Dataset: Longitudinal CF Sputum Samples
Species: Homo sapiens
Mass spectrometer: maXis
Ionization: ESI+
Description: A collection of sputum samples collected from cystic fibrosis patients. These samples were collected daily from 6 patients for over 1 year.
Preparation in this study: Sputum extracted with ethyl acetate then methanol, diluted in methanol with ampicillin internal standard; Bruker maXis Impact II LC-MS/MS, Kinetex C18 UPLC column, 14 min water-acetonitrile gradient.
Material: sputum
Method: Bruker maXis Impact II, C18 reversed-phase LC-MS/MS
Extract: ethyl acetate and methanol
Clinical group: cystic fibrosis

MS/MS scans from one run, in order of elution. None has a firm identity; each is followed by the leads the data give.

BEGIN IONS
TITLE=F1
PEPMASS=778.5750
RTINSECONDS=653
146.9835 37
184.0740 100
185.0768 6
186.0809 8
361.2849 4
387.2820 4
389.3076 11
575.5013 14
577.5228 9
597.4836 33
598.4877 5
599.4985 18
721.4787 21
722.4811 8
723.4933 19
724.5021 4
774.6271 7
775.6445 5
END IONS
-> Ion C45H81NO7P+, likely [M+H]+ of C45H80NO7P; structure open.
Annotated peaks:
  m/z 146.9835 C4H4O4P+
  m/z 389.3076 C28H39N+•
  m/z 575.5013 C37H67O4+
  m/z 599.4985 C39H67O4+

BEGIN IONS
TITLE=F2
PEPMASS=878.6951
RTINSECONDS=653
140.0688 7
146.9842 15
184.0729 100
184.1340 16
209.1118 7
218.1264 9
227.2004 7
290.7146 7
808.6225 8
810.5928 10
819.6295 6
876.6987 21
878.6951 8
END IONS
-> Ion C52H97NO7P+, likely [M+H]+ of C52H96NO7P; structure open.
Annotated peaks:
  m/z 146.9842 C4H4O4P+
  m/z 184.0729 C5H15NO4P+
  m/z 184.1340 C10H18NO2+
  m/z 227.2004 C14H27O2+
  m/z 808.6225 C47H87NO7P+ loss of C5H10
  m/z 819.6295 C49H88O7P+ loss of C3H9N
  m/z 878.6951 C52H97NO7P+ (precursor)

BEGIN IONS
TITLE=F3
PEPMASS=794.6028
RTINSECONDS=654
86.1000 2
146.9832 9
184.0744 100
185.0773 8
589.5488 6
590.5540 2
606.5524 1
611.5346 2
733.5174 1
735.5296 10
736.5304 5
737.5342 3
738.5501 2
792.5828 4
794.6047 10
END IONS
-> A weak lead: PC O-38:5, C46H84NO7P, [M+H]+. This scan alone may not settle the call.
Annotated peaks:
  m/z 146.9832 C4H4O4P+
  m/z 184.0744 C12H10NO+
  m/z 735.5296 C43H76O7P+ loss of C3H9N
  m/z 736.5304 C42H75NO7P+ loss of C4H10
  m/z 794.6047 C46H85NO7P+ (precursor)

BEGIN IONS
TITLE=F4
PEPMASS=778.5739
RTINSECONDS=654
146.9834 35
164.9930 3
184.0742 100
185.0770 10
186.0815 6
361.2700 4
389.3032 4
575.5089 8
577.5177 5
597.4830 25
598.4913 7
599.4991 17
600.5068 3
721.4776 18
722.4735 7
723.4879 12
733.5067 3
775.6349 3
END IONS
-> Ion C45H81NO7P+, likely [M+H]+ of C45H80NO7P; structure open.
Annotated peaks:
  m/z 146.9834 C4H4O4P+
  m/z 361.2700 C23H37O3+
  m/z 389.3032 C25H41O3+
  m/z 577.5177 C37H69O4+
  m/z 598.4913 C35H69NO4P+
  m/z 599.4991 C39H67O4+

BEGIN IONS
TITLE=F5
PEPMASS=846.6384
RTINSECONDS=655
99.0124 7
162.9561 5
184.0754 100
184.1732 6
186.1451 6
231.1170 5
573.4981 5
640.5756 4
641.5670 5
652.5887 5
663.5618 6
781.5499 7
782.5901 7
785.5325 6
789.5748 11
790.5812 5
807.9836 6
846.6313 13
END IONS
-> A weak lead: PC O-42:7, C50H88NO7P, [M+H]+. This scan alone may not settle the call.
Annotated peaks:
  m/z 184.0754 C12H10NO+
  m/z 231.1170 C18H15+
  m/z 640.5756 C39H79NO3P+
  m/z 789.5748 C47H82O7P+ loss of C3H7N
  m/z 846.6313 C50H89NO7P+ (precursor)

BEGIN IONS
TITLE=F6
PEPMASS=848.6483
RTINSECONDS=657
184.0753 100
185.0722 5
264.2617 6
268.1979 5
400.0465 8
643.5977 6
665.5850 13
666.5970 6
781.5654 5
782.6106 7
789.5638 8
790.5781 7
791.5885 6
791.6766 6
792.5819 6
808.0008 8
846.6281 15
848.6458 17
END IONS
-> A weak lead: PC O-42:6, C50H90NO7P, [M+H]+.
Annotated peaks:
  m/z 184.0753 C12H10NO+
  m/z 643.5977 C43H79O3+
  m/z 790.5781 C46H81NO7P+ loss of C4H10
  m/z 791.5885 C47H84O7P+ loss of C3H7N
  m/z 792.5819 C46H83NO7P+ loss of C4H8
  m/z 848.6458 C50H91NO7P+ (precursor)

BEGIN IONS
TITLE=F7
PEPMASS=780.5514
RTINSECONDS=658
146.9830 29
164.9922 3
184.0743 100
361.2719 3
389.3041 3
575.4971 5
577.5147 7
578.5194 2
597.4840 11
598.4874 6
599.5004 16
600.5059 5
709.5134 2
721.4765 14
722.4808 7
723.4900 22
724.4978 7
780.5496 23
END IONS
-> Tentative composition C42H80NNaO8P+. Class: Glycerophospholipids.
Annotated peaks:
  m/z 146.9830 C4H4O4P+
  m/z 184.0743 C12H10NO+
  m/z 721.4765 C39H71NaO8P+ loss of C3H9N
  m/z 723.4900 C39H73NaO8P+ loss of C3H7N
  m/z 780.5496 C42H80NNaO8P+ (precursor)

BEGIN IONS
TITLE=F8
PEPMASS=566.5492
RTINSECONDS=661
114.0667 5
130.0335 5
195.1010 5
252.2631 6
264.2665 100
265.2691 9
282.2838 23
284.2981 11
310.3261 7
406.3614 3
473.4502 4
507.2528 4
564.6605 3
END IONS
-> A weak lead: Cer 36:1;O2, C36H71NO3, [M+H]+. This scan alone may not settle the call.
Annotated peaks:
  m/z 264.2665 C18H34N+

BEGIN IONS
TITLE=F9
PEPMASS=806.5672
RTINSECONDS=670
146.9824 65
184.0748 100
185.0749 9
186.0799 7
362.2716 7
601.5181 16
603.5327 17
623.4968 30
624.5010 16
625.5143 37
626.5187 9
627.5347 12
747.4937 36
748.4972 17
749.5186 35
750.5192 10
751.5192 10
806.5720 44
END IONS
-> Ion C46H81NO8P+, likely [M+H]+ of C46H80NO8P; structure open. Class: Glycerophospholipids. This scan alone may not settle the call.
Annotated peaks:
  m/z 184.0748 C12H10NO+
  m/z 601.5181 C39H69O4+
  m/z 603.5327 C39H71O4+
  m/z 627.5347 C41H71O4+
  m/z 747.4937 C43H72O8P+ loss of C3H9N
  m/z 806.5720 C46H81NO8P+ (precursor)

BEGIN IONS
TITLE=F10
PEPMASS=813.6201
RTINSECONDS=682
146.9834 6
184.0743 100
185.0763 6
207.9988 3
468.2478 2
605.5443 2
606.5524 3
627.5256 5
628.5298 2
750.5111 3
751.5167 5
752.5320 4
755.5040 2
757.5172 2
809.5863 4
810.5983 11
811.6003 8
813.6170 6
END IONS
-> Likely the lipid PC 38:3 (C46H86NO8P, [M+H]+). The selected precursor is its M+1 isotope peak.

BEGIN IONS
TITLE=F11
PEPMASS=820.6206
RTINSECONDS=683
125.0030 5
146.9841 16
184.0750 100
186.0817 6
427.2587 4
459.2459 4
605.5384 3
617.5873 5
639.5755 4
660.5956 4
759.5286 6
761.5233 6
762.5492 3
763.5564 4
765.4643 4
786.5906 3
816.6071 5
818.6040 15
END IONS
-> Likely the lipid PC O-40:6 (C48H86NO7P, [M+H]+).
Annotated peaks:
  m/z 146.9841 C4H4O4P+
  m/z 184.0750 C12H10NO+
  m/z 427.2587 C23H40O5P+
  m/z 617.5873 C41H77O3+

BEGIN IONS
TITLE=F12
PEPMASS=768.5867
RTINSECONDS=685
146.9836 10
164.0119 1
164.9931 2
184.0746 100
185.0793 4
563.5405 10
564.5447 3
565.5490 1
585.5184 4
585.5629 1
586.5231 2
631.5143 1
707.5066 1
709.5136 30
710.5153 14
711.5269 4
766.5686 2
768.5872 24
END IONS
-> A weak lead: PC O-36:4, C44H82NO7P, [M+H]+. This scan alone may not settle the call.
Annotated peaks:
  m/z 146.9836 C4H4O4P+
  m/z 184.0746 C12H10NO+
  m/z 563.5405 C37H71O3+
  m/z 709.5136 C41H74O7P+ loss of C3H9N
  m/z 768.5872 C44H83NO7P+ (precursor)

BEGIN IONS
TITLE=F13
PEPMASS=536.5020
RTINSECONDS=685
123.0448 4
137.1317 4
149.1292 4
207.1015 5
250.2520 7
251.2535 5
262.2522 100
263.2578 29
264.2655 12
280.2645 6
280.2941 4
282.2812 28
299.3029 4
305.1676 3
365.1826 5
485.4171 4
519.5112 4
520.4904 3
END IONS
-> A weak lead: Cer 34:2;O2, C34H65NO3, [M+H]+. This scan alone may not settle the call.
Annotated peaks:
  m/z 123.0448 C7H7O2+
  m/z 137.1317 C10H17+
  m/z 250.2520 C17H32N+
  m/z 262.2522 C18H32N+
  m/z 280.2645 C18H34NO+

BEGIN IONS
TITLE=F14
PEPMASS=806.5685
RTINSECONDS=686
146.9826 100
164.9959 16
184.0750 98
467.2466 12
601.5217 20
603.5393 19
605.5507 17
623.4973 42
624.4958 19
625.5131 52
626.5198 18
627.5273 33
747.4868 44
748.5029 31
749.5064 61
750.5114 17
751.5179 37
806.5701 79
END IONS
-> A weak lead: PC 38:6, C46H80NO8P, [M+H]+.
Annotated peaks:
  m/z 146.9826 C4H4O4P+
  m/z 184.0750 C12H10NO+
  m/z 605.5507 C39H73O4+
  m/z 748.5029 C43H73O8P+•
  m/z 749.5064 C43H74O8P+ loss of C3H7N
  m/z 751.5179 C42H74NO8P+•
  m/z 806.5701 C46H81NO8P+ (precursor)

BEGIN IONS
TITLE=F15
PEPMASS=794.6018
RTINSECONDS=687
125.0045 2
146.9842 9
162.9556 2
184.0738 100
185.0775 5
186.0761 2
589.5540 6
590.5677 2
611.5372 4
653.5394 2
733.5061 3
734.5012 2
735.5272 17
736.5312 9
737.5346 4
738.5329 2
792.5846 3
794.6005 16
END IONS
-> Ion C46H85NO7P+, likely [M+H]+ of C46H84NO7P; structure open. Class: Glycerophospholipids. This scan alone may not settle the call.
Annotated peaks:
  m/z 146.9842 C4H4O4P+
  m/z 184.0738 C5H15NO4P+
  m/z 589.5540 C39H73O3+
  m/z 611.5372 C41H71O3+
  m/z 735.5272 C43H76O7P+ loss of C3H9N
  m/z 736.5312 C42H75NO7P+ loss of C4H10
  m/z 794.6005 C46H85NO7P+ (precursor)

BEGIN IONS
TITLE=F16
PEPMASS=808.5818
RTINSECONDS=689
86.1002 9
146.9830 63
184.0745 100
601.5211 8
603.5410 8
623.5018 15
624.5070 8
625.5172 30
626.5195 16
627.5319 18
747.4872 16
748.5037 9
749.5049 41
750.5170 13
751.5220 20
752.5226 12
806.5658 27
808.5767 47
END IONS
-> Tentative composition C46H83NO8P+. This scan alone may not settle the call.
Annotated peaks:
  m/z 146.9830 C4H4O4P+
  m/z 184.0745 C12H10NO+
  m/z 601.5211 C39H69O4+
  m/z 627.5319 C41H71O4+
  m/z 749.5049 C43H74O8P+ loss of C3H9N
  m/z 750.5170 C43H75O8P+•
  m/z 751.5220 C43H76O8P+ loss of C3H7N
  m/z 752.5226 C42H75NO8P+ loss of C4H8
  m/z 808.5767 C46H83NO8P+ (precursor)

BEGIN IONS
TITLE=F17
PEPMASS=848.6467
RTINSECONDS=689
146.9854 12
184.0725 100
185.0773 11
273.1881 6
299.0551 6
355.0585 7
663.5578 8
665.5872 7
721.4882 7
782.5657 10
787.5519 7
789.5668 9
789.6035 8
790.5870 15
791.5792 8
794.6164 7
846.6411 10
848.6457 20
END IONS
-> A weak lead: PC O-42:6, C50H90NO7P, [M+H]+. This scan alone may not settle the call.
Annotated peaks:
  m/z 184.0725 C5H15NO4P+
  m/z 790.5870 C47H83O7P+•
  m/z 794.6164 C50H85NO4P+ loss of 3 H2O

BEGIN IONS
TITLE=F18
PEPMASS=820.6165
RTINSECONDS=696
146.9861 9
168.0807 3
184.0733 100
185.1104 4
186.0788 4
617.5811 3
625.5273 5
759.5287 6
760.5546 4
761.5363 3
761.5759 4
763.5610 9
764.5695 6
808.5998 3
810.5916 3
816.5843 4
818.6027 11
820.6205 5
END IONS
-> Tentative composition C48H87NO7P+. Class: Glycerophospholipids. This scan alone may not settle the call.
Annotated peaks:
  m/z 184.0733 C5H15NO4P+
  m/z 625.5273 C38H74O4P+
  m/z 763.5610 C45H80O7P+ loss of C3H7N
  m/z 820.6205 C48H87NO7P+ (precursor)

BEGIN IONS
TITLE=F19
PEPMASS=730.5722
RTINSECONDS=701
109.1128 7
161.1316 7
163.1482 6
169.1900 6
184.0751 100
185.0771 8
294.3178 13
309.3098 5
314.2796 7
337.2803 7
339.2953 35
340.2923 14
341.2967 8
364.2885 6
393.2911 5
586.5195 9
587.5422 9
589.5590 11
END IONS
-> Ion formula C41H81NO7P+; adduct and structure open. This scan alone may not settle the call.
Annotated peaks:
  m/z 161.1316 C12H17+
  m/z 163.1482 C12H19+
  m/z 184.0751 C12H10NO+
  m/z 586.5195 C38H68NO3+
  m/z 587.5422 C39H71O3+

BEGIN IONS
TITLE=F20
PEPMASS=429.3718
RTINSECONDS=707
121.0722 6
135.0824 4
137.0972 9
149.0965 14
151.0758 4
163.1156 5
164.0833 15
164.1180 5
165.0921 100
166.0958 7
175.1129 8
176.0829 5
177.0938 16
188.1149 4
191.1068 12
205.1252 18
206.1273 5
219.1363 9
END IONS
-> Ion formula C29H49O2+; adduct and structure open. This scan alone may not settle the call.

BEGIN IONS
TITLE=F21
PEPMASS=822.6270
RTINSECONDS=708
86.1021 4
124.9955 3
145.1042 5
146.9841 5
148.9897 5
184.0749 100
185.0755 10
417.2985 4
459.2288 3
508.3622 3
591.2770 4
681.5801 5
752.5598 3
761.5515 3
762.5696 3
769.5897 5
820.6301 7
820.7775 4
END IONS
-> Tentative composition C48H87NO7P+. The selected precursor is its M+2 isotope peak.

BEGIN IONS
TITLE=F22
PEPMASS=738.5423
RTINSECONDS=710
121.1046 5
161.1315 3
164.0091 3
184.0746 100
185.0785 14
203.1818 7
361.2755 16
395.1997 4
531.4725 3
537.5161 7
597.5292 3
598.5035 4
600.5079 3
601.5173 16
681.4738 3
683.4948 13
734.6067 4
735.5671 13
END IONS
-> Likely the lipid PC O-34:5 (C42H76NO7P, [M+H]+).
Annotated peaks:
  m/z 184.0746 C12H10NO+
  m/z 601.5173 C39H69O4+
  m/z 683.4948 C39H72O7P+ loss of C3H5N

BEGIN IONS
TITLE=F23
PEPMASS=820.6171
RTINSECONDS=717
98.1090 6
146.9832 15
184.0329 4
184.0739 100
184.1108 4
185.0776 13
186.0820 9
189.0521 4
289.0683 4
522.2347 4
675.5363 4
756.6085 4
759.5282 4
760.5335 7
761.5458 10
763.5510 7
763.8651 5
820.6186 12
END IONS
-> A weak lead: PC O-40:6, C48H86NO7P, [M+H]+. This scan alone may not settle the call.
Annotated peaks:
  m/z 146.9832 C4H4O4P+
  m/z 184.1108 C13H14N+
  m/z 189.0521 C4H14O6P+
  m/z 675.5363 C45H71O4+
  m/z 761.5458 C45H78O7P+ loss of C3H9N
  m/z 820.6186 C48H87NO7P+ (precursor)

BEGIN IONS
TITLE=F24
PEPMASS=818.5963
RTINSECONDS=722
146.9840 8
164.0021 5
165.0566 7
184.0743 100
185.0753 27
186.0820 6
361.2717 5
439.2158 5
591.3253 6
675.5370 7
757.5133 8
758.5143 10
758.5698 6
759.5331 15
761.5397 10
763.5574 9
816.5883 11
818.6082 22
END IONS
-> Ion C48H85NO7P+, likely [M+H]+ of C48H84NO7P; structure open. Class: Glycerophospholipids. This scan alone may not settle the call.
Annotated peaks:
  m/z 146.9840 C4H4O4P+
  m/z 184.0743 C12H10NO+
  m/z 361.2717 C23H37O3+
  m/z 675.5370 C45H71O4+
  m/z 759.5331 C45H76O7P+ loss of C3H9N
  m/z 763.5574 C45H80O7P+ loss of C3H5N
  m/z 818.6082 C48H85NO7P+ (precursor)

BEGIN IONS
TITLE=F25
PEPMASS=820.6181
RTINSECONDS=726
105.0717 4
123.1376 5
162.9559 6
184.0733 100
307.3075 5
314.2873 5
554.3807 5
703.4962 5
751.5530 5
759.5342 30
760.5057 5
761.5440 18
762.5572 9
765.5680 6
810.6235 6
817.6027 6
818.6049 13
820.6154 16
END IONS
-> Likely the lipid PC O-40:6 (C48H86NO7P, [M+H]+).
Annotated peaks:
  m/z 184.0733 C5H15NO4P+
  m/z 761.5440 C45H78O7P+ loss of C3H9N
  m/z 820.6154 C48H87NO7P+ (precursor)
